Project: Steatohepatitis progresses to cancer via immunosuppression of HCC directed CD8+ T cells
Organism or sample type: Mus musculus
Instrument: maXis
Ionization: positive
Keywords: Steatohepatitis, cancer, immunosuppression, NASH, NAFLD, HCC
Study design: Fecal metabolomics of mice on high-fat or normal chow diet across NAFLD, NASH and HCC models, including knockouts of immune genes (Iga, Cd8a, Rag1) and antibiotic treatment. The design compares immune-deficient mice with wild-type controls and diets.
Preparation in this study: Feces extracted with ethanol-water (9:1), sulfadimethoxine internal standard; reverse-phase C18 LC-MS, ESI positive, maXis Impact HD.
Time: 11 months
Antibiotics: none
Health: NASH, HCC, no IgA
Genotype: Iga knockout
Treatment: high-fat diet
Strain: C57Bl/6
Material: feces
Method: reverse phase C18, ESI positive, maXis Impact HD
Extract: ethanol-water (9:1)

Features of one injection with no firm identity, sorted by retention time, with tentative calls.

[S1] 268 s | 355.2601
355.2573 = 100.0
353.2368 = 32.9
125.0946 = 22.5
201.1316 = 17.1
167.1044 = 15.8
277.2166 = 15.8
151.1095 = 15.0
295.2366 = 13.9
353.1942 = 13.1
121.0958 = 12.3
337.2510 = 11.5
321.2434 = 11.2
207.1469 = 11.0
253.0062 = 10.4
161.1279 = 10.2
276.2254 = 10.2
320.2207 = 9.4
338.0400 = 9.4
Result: Small ions: 121.0958 C4H13N2O2+.

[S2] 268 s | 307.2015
307.2014 = 100.0 precursor
182.1166 = 74.5 C10H16NO2+
122.0959 = 15.9 C8H12N+
247.1751 = 12.3
137.0563 = 7.8
183.1177 = 7.7
126.0865 = 7.6
164.1073 = 7.4 C10H14NO+
83.0827 = 6.9
198.0385 = 6.6
107.0857 = 6.2 C8H11+
125.0988 = 6.1
123.0982 = 5.8
165.1061 = 5.8
289.1811 = 5.8
305.1481 = 5.5
292.1503 = 5.3
296.1859 = 5.3
Result: Best ion formula, uncertain: C17H27N2O3+. Estimated probability 0.67.

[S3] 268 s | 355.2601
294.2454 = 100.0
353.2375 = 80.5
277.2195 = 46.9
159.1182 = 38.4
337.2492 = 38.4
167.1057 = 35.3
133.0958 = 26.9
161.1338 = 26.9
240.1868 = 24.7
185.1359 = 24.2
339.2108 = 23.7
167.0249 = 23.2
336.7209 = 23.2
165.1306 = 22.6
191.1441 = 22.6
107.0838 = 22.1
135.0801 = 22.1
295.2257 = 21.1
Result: Precursor loses H2O to 337.2492. Small ions: 135.0801 C9H11O+, 133.0958 C5H13N2O2+.

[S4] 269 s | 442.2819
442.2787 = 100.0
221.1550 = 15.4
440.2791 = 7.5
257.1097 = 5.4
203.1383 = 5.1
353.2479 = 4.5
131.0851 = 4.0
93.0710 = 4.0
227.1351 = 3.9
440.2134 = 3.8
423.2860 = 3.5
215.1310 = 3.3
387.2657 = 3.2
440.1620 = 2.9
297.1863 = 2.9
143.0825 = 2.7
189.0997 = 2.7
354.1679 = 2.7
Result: Small ions: 131.0851 C10H11+.

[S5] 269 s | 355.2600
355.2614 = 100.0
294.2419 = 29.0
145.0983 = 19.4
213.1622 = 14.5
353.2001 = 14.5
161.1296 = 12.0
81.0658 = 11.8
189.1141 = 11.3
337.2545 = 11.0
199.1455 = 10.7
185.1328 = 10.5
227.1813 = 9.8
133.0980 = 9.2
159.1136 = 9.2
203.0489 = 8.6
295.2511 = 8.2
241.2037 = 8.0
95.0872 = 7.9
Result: No confident match or formula.

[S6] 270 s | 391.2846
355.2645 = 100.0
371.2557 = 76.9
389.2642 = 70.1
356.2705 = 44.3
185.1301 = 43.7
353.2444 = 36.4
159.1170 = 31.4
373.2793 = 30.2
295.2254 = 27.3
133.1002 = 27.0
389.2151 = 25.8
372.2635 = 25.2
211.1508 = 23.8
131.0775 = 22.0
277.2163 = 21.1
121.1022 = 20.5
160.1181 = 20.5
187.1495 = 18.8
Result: Ion formula C24H39O4+; adduct and structure open.

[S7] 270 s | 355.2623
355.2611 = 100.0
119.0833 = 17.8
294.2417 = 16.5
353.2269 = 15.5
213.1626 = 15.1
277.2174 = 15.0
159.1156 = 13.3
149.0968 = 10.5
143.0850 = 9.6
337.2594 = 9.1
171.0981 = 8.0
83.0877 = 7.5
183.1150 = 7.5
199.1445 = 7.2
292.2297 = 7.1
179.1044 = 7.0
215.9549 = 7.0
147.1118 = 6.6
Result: Best ion formula, uncertain: C24H35O2+.

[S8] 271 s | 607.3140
180.1012 = 100.0 C10H14NO2+
303.1705 = 76.8 C17H23N2O3+
607.3108 = 25.8 precursor
301.1556 = 8.8
482.2285 = 7.7
304.1703 = 7.3
181.1034 = 6.1
482.1927 = 4.9
605.3027 = 4.5
184.0743 = 4.4 C12H10NO+
605.4030 = 4.3
287.1365 = 4.2 C16H19N2O3+
305.1661 = 4.0
311.2236 = 3.9
604.3303 = 3.9
86.0926 = 3.8
548.8646 = 3.7
483.2296 = 3.7
Result: Likely formula C33H42N4O7 ([M+H]+, ion C33H43N4O7+). Likely class: Tetrapyrroles and derivatives. Estimated probability 0.84.

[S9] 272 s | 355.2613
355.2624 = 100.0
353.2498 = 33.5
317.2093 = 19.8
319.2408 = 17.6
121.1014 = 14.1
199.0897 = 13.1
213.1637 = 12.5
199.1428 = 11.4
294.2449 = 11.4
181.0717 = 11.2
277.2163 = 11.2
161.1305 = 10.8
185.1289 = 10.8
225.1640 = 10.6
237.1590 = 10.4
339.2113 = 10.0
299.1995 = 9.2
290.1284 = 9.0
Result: Ion formula C24H35O2+; adduct and structure open. This scan alone may not settle the call.

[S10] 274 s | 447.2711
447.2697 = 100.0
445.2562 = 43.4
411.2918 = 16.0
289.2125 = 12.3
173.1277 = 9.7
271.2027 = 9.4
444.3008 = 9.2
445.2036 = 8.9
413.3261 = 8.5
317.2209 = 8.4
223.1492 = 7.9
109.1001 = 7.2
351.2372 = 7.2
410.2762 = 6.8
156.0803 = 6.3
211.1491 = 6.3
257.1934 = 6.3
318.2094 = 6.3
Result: Best ion formula, uncertain: C24H40NaO6+.

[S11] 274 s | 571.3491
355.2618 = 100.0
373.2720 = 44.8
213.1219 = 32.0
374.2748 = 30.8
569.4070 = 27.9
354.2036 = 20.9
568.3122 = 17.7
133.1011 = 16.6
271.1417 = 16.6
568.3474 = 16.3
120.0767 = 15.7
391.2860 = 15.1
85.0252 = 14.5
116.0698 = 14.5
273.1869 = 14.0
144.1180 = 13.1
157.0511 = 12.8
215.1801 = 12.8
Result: Ion formula C30H51O10+; adduct and structure open. This scan alone may not settle the call. Some main peaks are unassigned, so the spectrum may be mixed.

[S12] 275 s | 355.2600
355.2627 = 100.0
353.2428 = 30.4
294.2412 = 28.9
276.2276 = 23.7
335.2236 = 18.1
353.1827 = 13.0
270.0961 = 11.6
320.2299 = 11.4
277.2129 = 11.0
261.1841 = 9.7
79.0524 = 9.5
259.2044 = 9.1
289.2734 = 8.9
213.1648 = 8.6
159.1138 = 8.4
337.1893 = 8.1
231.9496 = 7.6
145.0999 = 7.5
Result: Precursor loses C6H6 to 277.2129. Small ions: 145.0999 C11H13+.

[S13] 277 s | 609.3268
180.1008 = 100.0 C10H14NO2+
303.1705 = 66.6 C17H23N2O3+
609.3318 = 32.2 precursor
181.1048 = 13.2
304.1690 = 12.9 C21H22NO+
484.2421 = 9.5 C26H34N3O6+
607.3101 = 8.3
482.2277 = 8.1 C26H32N3O6+
204.0860 = 7.8 C8H14NO5+
287.1414 = 7.8 C21H19O+
124.0719 = 7.5
164.0694 = 5.5 C9H10NO2+
606.3433 = 4.4
301.1536 = 4.0 C17H21N2O3+
317.1504 = 3.4
486.2563 = 3.3
497.2709 = 3.2
483.2175 = 3.1
Result: Likely formula C33H44N4O7 ([M+H]+, ion C33H45N4O7+). Likely class: Tetrapyrroles and derivatives. Estimated probability 0.84.
Chance of each structure for C33H44N4O7 [M+H]+: CCC1=C(C)C(Cc2[nH]c(Cc3[nH]c(CC4NC(=O)C(C)=C4CCO)c(C)c3CCC(=O)O)c(CCC(=O)O)c2C)NC1=O, p=0.30; CC=C1C(=O)NC(Cc2[nH]c(Cc3[nH]c(=CC4NC(=O)C(C)C4CC)c(=CO)c3CCC(=O)O)c(CCC(=O)O)c2C)C1C, p=0.04; CCC1C(=O)NC(Cc2[nH]c(Cc3[nH]c(C=C4NC(=O)C(C)C4CC)c(C)c3CCC(=O)O)c(CCC(=O)O)c2C)C1=CO, p=0.04; not listed, p=0.62

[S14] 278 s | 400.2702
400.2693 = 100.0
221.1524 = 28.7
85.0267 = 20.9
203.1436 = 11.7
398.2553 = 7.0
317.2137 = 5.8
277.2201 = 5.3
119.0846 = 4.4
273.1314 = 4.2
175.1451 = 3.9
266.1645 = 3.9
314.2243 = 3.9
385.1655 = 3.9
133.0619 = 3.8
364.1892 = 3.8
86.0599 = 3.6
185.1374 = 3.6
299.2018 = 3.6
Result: Best ion formula, uncertain: C21H38NO6+. This scan alone may not settle the call.

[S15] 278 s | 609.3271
180.1013 = 100.0 C10H14NO2+
303.1693 = 74.0 C17H23N2O3+
609.3309 = 22.2 precursor
607.3088 = 19.0
304.1730 = 17.4
204.0877 = 11.0 C11H12N2O2+•
484.2428 = 9.8 C26H34N3O6+
482.2262 = 9.0 C26H32N3O6+
124.0736 = 7.3
181.1037 = 6.7
301.1530 = 5.5 C17H21N2O3+
485.2542 = 5.2
164.0736 = 4.4
230.1136 = 3.4
497.2754 = 3.2
287.1372 = 3.2
307.1990 = 3.0
126.0539 = 2.9
Result: Likely formula C33H44N4O7 ([M+H]+, ion C33H45N4O7+). Likely class: Tetrapyrroles and derivatives. Estimated probability 0.83.
Chance of each structure for C33H44N4O7 [M+H]+: CCC1=C(C)C(Cc2[nH]c(Cc3[nH]c(CC4NC(=O)C(C)=C4CCO)c(C)c3CCC(=O)O)c(CCC(=O)O)c2C)NC1=O, p=0.30; CC=C1C(=O)NC(Cc2[nH]c(Cc3[nH]c(=CC4NC(=O)C(C)C4CC)c(=CO)c3CCC(=O)O)c(CCC(=O)O)c2C)C1C, p=0.04; CCC1C(=O)NC(Cc2[nH]c(Cc3[nH]c(C=C4NC(=O)C(C)C4CC)c(C)c3CCC(=O)O)c(CCC(=O)O)c2C)C1=CO, p=0.04; not listed, p=0.62

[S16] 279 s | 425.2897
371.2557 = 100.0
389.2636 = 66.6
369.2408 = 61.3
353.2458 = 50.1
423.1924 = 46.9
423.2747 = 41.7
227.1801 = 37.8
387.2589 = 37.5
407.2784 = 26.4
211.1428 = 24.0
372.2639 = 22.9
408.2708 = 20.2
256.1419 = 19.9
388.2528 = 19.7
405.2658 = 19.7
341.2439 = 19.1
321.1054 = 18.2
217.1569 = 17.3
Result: Likely formula C24H40O6 ([M+H]+, ion C24H41O6+).

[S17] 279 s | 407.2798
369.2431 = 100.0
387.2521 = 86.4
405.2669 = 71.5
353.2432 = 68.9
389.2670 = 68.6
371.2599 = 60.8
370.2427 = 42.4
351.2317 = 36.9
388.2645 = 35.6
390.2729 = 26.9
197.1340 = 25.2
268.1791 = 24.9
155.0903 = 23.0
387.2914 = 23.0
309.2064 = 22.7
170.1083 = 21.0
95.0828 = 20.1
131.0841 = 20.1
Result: Likely formula C24H38O5 ([M+H]+, ion C24H39O5+).

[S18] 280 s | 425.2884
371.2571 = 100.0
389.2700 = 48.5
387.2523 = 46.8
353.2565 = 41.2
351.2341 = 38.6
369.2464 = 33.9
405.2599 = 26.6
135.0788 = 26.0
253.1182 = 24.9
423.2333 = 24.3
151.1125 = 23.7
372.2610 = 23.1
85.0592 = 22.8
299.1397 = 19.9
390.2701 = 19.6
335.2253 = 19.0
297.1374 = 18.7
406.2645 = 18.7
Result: Best ion formula, uncertain: C24H41O6+. Some main peaks are unassigned, so the spectrum may be mixed.

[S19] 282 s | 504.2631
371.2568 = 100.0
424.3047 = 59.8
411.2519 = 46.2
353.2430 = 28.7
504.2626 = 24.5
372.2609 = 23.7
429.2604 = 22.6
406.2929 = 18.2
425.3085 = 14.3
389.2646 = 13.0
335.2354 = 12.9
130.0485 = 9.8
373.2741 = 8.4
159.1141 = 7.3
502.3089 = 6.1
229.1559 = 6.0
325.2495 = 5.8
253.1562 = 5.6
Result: Best ion formula, uncertain: C24H42NO8S+. This scan alone may not settle the call. Some main peaks are unassigned, so the spectrum may be mixed.

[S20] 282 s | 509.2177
411.2508 = 100.0 C24H36NaO4+ (loss of H2O4S)
429.2611 = 37.2 C24H38NaO5+ (loss of SO3)
412.2522 = 16.5
509.2193 = 14.3 precursor
430.2644 = 6.5
355.2602 = 5.4 C22H36NaO2+
413.2579 = 5.3
373.2692 = 3.7
506.2628 = 3.5
424.3033 = 3.0
507.3280 = 2.7
353.2252 = 2.5
351.2226 = 2.2
507.2871 = 2.1
117.0690 = 2.0
341.0981 = 2.0
506.2260 = 1.9
212.2389 = 1.8
Result: Likely formula C24H38O8S ([M+Na]+, ion C24H38NaO8S+). This scan alone may not settle the call. Estimated probability 0.72.

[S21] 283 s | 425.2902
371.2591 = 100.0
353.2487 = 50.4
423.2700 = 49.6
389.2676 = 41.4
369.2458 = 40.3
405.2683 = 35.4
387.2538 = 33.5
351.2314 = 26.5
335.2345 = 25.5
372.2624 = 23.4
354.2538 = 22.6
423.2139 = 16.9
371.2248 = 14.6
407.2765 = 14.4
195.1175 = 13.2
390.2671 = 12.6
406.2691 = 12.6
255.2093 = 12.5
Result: Likely formula C24H40O6 ([M+H]+, ion C24H41O6+).

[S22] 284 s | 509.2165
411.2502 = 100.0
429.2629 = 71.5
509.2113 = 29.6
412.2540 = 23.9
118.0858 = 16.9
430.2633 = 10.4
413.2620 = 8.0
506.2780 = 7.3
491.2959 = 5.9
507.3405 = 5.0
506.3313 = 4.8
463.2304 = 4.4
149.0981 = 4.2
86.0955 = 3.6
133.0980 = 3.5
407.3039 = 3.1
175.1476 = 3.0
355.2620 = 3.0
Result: Ion formula C24H38NaO8S+; adduct and structure open. This scan alone may not settle the call.

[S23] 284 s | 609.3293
180.1009 = 100.0 C10H14NO2+
303.1694 = 68.0 C17H23N2O3+
609.3302 = 37.4 precursor
484.2364 = 16.5 C30H32N2O4+•
607.3051 = 11.9
304.1746 = 11.6
182.0800 = 9.5 C9H12NO3+
181.1056 = 8.1
164.0712 = 7.7
287.1367 = 4.5 C16H19N2O3+
124.0763 = 3.0
166.0828 = 2.8
183.0898 = 2.6
485.2438 = 2.6
301.1538 = 2.5
136.0798 = 2.3
606.3783 = 2.3
116.0694 = 2.1
Result: Likely formula C33H44N4O7 ([M+H]+, ion C33H45N4O7+). Likely class: Tetrapyrroles and derivatives. Estimated probability 0.84.
Chance of each structure for C33H44N4O7 [M+H]+: CCC1=C(C)C(Cc2[nH]c(Cc3[nH]c(CC4NC(=O)C(C)=C4CCO)c(C)c3CCC(=O)O)c(CCC(=O)O)c2C)NC1=O, p=0.30; CC=C1C(=O)NC(Cc2[nH]c(Cc3[nH]c(=CC4NC(=O)C(C)C4CC)c(=CO)c3CCC(=O)O)c(CCC(=O)O)c2C)C1C, p=0.04; CCC1C(=O)NC(Cc2[nH]c(Cc3[nH]c(C=C4NC(=O)C(C)C4CC)c(C)c3CCC(=O)O)c(CCC(=O)O)c2C)C1=CO, p=0.04; not listed, p=0.62

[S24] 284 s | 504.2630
371.2581 = 100.0 C21H39O3S+
411.2529 = 55.8 C23H39O4S+ (loss of CH3NO4)
353.2496 = 35.7 C21H37O2S+
424.3022 = 32.1 C24H42NO5+ (loss of SO3)
504.2564 = 23.5 precursor
372.2586 = 19.4
406.2969 = 18.2
501.2664 = 15.6
335.2386 = 14.6 C21H35OS+
484.3156 = 14.0
502.2820 = 14.0
293.2126 = 12.7 C15H33O3S+
501.3115 = 12.5
249.1492 = 12.3 C18H19N+•
408.2133 = 10.6 C22H32O7+•
429.2584 = 10.6
225.1619 = 10.2 C17H21+
234.0113 = 10.2
Result: Best ion formula, uncertain: C24H42NO8S+. Estimated probability 0.57.

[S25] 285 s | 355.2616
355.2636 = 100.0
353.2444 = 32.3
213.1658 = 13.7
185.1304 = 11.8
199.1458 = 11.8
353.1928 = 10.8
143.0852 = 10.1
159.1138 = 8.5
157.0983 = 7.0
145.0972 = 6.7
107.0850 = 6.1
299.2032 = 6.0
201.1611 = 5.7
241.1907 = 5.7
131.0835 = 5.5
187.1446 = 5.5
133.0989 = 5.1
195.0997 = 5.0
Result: Ion formula C24H35O2+; adduct and structure open. May be an in-source fragment.
